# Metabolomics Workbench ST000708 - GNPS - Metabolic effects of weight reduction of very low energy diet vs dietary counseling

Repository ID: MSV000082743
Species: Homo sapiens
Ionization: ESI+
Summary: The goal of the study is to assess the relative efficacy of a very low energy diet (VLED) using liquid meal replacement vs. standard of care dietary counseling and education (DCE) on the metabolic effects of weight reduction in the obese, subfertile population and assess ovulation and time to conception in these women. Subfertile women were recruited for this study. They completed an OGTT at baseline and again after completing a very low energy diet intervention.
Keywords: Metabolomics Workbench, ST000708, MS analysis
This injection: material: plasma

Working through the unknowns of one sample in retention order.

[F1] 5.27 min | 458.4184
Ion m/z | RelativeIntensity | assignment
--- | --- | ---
88.1128 | 1 | C5H14N+
98.1049 | 1 | 
121.0632 | 1 | 
156.1386 | 3 | C9H18NO+
174.0739 | 1 | 
174.1481 | 12 | C9H20NO2+
175.0772 | 1 | 
309.2847 | 1 | 
324.2809 | 1 | 
325.3074 | 13 | C21H41O2+
371.2851 | 1 | 
397.3149 | 3 | 
398.2889 | 5 | 
423.3773 | 3 | 
423.4036 | 2 | 
440.4106 | 3 | C27H54NO3+ (H2O lost)
441.3232 | 1 | 
441.3825 | 3 | 
458.4189 | 100 | C27H56NO4+ (precursor)
ID: Likely formula C27H55NO4 ([M+H]+, ion C27H56NO4+). Confidence 0.88.
Candidates for C27H55NO4 [M+H]+, with the chance of each: CCCCCCCCCCCCCCCCCC(=O)OC(C)CN(CC(C)O)CC(C)O (in silico), p=0.10 | something else, p=0.90

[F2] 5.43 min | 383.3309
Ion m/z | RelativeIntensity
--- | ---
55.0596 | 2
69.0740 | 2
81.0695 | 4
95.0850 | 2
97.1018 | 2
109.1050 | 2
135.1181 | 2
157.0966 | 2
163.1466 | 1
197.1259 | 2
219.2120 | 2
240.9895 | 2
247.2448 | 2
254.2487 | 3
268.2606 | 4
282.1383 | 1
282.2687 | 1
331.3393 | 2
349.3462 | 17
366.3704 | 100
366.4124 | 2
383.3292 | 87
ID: Best ion formula, uncertain: C27H43O+. The call may need more than this one scan. Some main peaks are unassigned, so the spectrum may be mixed.

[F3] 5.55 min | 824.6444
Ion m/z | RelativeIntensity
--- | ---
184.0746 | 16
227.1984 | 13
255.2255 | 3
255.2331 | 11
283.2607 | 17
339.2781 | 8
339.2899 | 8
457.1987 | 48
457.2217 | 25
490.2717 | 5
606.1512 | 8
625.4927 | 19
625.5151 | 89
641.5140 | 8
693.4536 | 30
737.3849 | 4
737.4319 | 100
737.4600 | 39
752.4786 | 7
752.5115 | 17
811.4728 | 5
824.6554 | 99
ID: Best ion formula, uncertain: C44H90NO12+. The call may need more than this one scan.

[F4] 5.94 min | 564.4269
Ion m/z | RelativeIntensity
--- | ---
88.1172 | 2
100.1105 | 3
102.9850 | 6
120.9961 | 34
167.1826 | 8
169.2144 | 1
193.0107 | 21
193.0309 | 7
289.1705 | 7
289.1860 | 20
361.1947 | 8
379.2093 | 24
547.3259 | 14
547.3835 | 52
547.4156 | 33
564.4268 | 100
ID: Ion formula C30H62NO6S+; adduct and structure open. A better scan would help confirm this.

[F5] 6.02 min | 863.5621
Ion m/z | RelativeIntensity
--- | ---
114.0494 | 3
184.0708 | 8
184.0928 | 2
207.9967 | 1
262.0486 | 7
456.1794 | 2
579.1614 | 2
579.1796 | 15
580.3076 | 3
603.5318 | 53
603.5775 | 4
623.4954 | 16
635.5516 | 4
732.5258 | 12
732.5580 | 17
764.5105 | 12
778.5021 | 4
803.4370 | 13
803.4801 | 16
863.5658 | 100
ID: Best ion formula, uncertain: C45H84O13P+. A better scan would help confirm this.

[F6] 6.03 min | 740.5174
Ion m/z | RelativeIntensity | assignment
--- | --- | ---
184.0731 | 25 | C5H15NO4P+
263.2385 | 1 | 
502.3226 | 1 | 
599.5016 | 100 | C39H67O4+
ID: Best ion formula, uncertain: C41H75NO8P+. Confidence 0.90.

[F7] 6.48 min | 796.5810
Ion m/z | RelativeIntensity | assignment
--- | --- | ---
184.0726 | 15 | C5H15NO4P+
361.2727 | 1 | 
579.5330 | 8 | C37H71O4+
580.5363 | 56 | 
606.5528 | 1 | 
607.5573 | 3 | 
779.5590 | 9 | C45H80O8P+ (NH3 lost)
794.0455 | 1 | 
796.5822 | 100 | C45H83NO8P+ (precursor)
ID: Best ion formula, uncertain: C45H83NO8P+. Confidence 0.65.

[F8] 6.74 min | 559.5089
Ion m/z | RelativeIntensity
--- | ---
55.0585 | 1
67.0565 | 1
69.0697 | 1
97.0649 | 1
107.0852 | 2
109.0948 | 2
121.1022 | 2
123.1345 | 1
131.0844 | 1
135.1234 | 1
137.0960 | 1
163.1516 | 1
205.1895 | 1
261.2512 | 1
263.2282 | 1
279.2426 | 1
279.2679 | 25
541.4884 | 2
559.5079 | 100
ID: Fragments with one fitting formula: 107.0852 C8H11+, 97.0649 C6H9O+. Formula candidates: C37H67O3+ (score 0.41, explains 44%).
